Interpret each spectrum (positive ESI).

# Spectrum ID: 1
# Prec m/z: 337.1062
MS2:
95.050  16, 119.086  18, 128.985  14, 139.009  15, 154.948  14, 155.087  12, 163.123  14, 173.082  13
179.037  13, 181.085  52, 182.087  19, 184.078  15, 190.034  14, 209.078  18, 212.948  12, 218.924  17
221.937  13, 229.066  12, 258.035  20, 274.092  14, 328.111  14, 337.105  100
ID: Fragments with one fitting formula: 119.086 C9H11+, 95.050 C6H7O+. RT 199 s.

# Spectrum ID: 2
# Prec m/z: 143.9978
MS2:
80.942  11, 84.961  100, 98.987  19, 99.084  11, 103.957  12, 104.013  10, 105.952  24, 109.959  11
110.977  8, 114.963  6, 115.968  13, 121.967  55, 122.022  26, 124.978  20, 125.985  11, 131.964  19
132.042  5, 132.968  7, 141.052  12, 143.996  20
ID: Reads as inorganic or metal-containing ion. Confidence 0.65. RT 192 s.

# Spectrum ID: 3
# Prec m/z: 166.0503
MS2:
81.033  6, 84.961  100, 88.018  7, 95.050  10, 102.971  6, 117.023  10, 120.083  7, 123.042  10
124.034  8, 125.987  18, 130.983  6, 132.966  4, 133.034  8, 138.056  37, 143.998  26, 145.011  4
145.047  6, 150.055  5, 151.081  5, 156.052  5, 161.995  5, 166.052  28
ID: Neutral losses: CO to 138.056. Fragments with one fitting formula: 81.033 C5H5O+. RT 198 s.

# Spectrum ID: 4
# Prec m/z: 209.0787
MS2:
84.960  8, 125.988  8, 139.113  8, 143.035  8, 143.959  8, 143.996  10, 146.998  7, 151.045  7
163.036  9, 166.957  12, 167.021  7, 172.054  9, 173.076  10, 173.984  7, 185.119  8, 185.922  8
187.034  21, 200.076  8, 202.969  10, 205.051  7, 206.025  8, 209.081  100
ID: No confident match or formula. RT 194 s.

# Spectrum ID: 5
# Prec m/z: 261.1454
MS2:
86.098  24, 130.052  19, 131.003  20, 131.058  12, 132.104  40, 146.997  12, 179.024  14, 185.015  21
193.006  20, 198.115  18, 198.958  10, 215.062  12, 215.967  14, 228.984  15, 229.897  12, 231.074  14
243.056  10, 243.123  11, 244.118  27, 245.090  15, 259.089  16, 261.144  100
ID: Neutral losses: C5H7NO3 to 132.104. RT 190 s.

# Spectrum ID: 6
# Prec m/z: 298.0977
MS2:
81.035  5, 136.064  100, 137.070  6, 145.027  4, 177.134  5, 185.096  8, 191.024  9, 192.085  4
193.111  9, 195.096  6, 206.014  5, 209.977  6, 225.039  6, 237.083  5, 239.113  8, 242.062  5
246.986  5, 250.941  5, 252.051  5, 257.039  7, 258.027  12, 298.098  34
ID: [M+H]+ of C11H15N5O3S; a weak lead is 5'-methylthioadenosine, CSCC1OC(n2cnc3c(N)ncnc32)C(O)C1O or something close to it. This scan alone may not settle the call. Confidence 0.63. RT 198 s.
Peak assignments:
298.098 C11H16N5O3S+ (precursor)
195.096 C10H15N2S+
191.024 C4H7N4O3S+
136.064 C7H8N2O+•
Candidates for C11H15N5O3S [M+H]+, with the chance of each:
5'-methylthioadenosine, CSCC1OC(n2cnc3c(N)ncnc32)C(O)C1O, p=0.25
none of these, p=0.75

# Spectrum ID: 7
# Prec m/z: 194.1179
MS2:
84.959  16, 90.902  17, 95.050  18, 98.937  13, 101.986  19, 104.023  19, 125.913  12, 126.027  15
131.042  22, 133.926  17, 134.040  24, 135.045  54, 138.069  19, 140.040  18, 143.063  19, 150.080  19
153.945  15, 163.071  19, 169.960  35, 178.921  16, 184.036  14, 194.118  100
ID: Tentative composition C11H16NO2+. This scan alone may not settle the call. Some main peaks are unassigned, so the spectrum may be mixed. RT 203 s.

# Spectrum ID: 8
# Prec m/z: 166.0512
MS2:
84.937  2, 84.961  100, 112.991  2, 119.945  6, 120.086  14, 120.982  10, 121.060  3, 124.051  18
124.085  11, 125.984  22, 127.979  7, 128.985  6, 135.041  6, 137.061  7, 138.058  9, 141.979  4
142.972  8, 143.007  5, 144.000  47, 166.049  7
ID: No annotation. RT 199 s.

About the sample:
Organism: Mus musculus
Instrument: maXis 4G
Sample metadata: dose: undiluted; material: portal vein blood plasma; extract: methanol; setting: germ-free
Data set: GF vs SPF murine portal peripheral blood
